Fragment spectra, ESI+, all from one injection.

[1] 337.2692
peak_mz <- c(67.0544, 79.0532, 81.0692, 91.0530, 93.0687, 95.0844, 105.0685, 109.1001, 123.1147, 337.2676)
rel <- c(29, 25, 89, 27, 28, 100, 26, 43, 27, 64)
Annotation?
By mass alone: 109.1001 C8H13+, 95.0844 C7H11+, 93.0687 C7H9+, 91.0530 C7H7+, 81.0692 C6H9+, 79.0532 C6H7+, 67.0544 C5H7+. Retention time: 450 s.

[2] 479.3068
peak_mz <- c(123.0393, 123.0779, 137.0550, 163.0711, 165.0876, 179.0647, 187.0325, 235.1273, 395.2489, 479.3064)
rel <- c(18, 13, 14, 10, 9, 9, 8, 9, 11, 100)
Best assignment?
No confident match or formula. Retention time: 453 s.

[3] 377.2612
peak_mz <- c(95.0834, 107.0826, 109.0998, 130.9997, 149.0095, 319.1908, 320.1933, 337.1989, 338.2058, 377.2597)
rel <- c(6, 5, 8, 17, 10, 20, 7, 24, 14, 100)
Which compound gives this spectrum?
Not annotated. Retention time: 455 s.

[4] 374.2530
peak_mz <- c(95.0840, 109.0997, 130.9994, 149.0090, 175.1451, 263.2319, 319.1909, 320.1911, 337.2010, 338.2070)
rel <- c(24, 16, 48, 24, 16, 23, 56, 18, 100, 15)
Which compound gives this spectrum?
Unassigned. Retention time: 456 s.

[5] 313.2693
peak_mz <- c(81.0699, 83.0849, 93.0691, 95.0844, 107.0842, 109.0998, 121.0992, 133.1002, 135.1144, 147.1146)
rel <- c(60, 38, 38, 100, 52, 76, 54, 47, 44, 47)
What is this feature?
By mass alone: 95.0844 C7H11+, 93.0691 C7H9+, 83.0849 C6H11+, 81.0699 C6H9+. Retention time: 457 s.

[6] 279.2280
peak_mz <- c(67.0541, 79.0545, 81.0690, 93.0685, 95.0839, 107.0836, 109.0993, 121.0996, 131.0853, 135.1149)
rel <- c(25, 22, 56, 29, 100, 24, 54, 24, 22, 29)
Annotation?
By mass alone: 79.0545 C6H7+, 67.0541 C5H7+. Retention time: 459 s.

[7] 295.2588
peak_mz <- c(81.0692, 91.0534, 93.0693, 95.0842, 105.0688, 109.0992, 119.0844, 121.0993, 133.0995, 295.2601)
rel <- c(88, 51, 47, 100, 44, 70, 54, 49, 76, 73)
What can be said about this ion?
By mass alone: 93.0693 C7H9+, 91.0534 C7H7+, 81.0692 C6H9+. Retention time: 463 s.

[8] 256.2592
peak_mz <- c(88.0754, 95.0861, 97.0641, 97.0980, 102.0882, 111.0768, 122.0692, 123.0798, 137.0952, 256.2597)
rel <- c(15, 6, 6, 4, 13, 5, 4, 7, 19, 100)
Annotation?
Not annotated. Retention time: 468 s.

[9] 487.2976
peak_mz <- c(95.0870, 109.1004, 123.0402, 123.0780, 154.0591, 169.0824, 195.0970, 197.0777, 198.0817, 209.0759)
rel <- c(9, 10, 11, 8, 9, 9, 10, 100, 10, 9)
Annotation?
By mass alone: 109.1004 C8H13+. Retention time: 473 s.

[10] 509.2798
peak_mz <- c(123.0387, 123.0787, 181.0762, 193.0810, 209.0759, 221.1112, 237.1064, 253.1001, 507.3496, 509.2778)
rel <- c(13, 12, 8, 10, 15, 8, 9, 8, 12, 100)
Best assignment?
Unknown. Retention time: 473 s.

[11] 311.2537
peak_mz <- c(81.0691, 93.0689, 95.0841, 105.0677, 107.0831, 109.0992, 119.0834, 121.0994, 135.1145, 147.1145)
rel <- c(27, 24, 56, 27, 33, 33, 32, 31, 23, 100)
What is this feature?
By mass alone: 93.0689 C7H9+, 81.0691 C6H9+. Retention time: 480 s.

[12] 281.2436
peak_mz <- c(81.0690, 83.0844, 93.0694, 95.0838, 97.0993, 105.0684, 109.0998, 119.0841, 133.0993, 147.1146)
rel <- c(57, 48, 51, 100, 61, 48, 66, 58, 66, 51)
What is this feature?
By mass alone: 81.0690 C6H9+. Retention time: 480 s.

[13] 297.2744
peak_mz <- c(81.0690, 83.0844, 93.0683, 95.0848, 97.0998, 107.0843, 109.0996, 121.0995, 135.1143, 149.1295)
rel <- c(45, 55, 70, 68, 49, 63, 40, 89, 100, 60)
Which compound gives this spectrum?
By mass alone: 95.0848 C7H11+, 83.0844 C6H11+, 81.0690 C6H9+. Retention time: 484 s.

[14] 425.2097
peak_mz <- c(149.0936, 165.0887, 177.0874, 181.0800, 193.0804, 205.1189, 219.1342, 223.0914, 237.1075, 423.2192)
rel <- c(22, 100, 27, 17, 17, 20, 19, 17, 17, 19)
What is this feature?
No annotation. Retention time: 491 s.

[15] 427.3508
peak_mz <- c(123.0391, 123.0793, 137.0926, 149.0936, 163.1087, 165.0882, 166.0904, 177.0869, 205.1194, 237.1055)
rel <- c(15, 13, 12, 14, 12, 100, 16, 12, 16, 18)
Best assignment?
No confident match or formula. Retention time: 493 s.

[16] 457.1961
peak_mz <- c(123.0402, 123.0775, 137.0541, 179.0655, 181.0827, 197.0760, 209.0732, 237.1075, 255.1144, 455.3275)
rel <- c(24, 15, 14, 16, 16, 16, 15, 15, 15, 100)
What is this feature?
Unassigned. Retention time: 502 s.

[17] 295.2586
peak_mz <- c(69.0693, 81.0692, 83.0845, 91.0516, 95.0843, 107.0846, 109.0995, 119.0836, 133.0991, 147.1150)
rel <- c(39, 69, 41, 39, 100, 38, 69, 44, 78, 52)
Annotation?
By mass alone: 95.0843 C7H11+, 83.0845 C6H11+, 81.0692 C6H9+, 69.0693 C5H9+. Retention time: 537 s.

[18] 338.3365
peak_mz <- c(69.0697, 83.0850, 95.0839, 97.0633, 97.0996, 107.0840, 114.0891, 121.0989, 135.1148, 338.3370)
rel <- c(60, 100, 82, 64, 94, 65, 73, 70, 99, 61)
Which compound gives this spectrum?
By mass alone: 83.0850 C6H11+, 69.0697 C5H9+. Retention time: 551 s.

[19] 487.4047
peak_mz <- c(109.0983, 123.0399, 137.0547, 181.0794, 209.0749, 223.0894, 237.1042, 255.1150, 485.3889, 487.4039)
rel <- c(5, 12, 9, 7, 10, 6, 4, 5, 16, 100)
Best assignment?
No confident match or formula. Retention time: 560 s.

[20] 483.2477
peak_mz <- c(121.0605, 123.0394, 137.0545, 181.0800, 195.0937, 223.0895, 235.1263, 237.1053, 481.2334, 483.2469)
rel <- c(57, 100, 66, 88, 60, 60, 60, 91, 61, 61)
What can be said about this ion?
Unknown. Retention time: 563 s.

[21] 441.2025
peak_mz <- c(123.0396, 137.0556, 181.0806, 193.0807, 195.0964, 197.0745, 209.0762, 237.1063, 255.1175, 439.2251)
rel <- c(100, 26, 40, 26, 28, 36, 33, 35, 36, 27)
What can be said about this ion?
Unassigned. Retention time: 584 s.

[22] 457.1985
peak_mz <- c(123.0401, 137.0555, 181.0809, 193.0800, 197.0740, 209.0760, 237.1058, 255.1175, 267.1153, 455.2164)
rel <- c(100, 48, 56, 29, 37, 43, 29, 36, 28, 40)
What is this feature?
No confident match or formula. Retention time: 585 s.

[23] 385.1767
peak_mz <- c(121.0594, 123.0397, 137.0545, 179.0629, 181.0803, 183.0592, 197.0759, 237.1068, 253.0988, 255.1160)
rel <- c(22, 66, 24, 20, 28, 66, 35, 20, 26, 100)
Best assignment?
Not annotated. Retention time: 623 s.

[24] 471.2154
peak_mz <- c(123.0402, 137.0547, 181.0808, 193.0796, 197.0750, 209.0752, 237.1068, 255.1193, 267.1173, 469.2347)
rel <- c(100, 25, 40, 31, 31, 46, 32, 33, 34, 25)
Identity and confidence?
Formula candidates: C22H35N2O7S+ (score 0.14, explains 87%). Retention time: 679 s.

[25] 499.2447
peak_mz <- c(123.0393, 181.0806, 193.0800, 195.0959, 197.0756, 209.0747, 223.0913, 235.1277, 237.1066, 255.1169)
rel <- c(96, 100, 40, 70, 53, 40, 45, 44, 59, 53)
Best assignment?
Formula candidates: C24H39N2O7S+ (score 0.10, explains 100%). Retention time: 685 s.

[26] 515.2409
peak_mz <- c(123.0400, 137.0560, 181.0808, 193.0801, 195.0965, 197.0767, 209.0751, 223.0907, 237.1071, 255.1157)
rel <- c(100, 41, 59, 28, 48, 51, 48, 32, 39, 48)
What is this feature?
Unassigned. Retention time: 695 s.

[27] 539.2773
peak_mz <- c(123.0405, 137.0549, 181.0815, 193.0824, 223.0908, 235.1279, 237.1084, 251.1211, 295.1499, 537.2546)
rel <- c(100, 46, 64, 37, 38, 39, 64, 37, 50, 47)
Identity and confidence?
Formula candidates: C27H43N2O7S+ (score 0.14, explains 86%). Retention time: 700 s.

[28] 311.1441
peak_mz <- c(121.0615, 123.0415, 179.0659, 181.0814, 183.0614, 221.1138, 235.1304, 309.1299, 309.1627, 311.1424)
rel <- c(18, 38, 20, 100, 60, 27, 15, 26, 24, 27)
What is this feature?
Tentative composition C14H24NaO6+. This spectrum alone may not be enough to confirm it. Retention time: 702 s.

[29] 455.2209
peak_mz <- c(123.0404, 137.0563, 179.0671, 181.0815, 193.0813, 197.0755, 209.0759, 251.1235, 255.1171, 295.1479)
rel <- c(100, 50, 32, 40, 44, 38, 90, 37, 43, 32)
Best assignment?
Likely formula C21H36O9 ([M+Na]+, ion C21H36NaO9+). Retention time: 706 s.

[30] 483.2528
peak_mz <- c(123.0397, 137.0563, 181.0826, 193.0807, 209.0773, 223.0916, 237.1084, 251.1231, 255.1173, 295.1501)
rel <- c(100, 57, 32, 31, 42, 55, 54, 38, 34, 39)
ann <- c(NA, "C6H10NaO2+", "C8H14NaO3+", NA, "C9H14NaO4+", NA, "C11H18NaO4+", "C12H20NaO4+", "C20H15+", "C14H24NaO5+")
Annotation?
Tentative composition C23H40NaO9+. This scan alone may not settle the call. Retention time: 708 s.

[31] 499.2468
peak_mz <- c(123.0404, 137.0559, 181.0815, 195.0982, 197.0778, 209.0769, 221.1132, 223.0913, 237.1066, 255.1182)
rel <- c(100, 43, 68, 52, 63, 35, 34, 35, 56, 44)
ann <- c("C5H8NaO2+", "C6H10NaO2+", NA, "C9H16NaO3+", "C8H14NaO4+", "C9H14NaO4+", "C11H18NaO3+", NA, NA, "C11H20NaO5+")
What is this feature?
Tentative composition C23H40NaO10+. This scan alone may not settle the call. Retention time: 714 s.

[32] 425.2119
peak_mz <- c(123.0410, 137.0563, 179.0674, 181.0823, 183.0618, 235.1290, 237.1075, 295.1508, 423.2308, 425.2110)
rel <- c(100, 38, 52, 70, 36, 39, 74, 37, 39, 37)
ann <- c("C5H8NaO2+", "C6H10NaO2+", "C8H12NaO3+", "C8H14NaO3+", "C7H12NaO4+", "C12H20NaO3+", "C11H18NaO4+", "C14H24NaO5+", NA, "C20H34NaO8+ precursor")
What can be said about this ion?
Likely formula C20H34O8 ([M+Na]+, ion C20H34NaO8+). Retention time: 715 s.

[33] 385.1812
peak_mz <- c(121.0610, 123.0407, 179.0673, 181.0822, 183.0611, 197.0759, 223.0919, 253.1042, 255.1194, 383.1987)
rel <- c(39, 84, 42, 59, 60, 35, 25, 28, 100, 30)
ann <- c("C6H10NaO+", "C5H8NaO2+", "C8H12NaO3+", "C8H14NaO3+", "C7H12NaO4+", NA, "C10H16NaO4+", "C11H18NaO5+", "C11H20NaO5+", NA)
Annotation?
Tentative composition C17H30NaO8+. Retention time: 719 s.

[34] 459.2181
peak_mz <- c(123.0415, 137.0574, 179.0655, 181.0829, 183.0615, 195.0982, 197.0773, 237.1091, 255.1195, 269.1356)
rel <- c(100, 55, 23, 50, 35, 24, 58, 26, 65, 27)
ann <- c("C5H8NaO2+", "C6H10NaO2+", NA, "C8H14NaO3+", "C7H12NaO4+", "C9H16NaO3+", "C8H14NaO4+", "C11H18NaO4+", "C11H20NaO5+", "C12H22NaO5+")
Identity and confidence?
Tentative composition C20H36NaO10+. Another ion of the same compound would help confirm this. Retention time: 724 s.

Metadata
Organism or sample type: Mus musculus
Acquired on: maXis
Preparation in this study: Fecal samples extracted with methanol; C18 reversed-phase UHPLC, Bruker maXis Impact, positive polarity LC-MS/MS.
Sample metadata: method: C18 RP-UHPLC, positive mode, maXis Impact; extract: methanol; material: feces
Project: SEED Mouse Fecal
Accession: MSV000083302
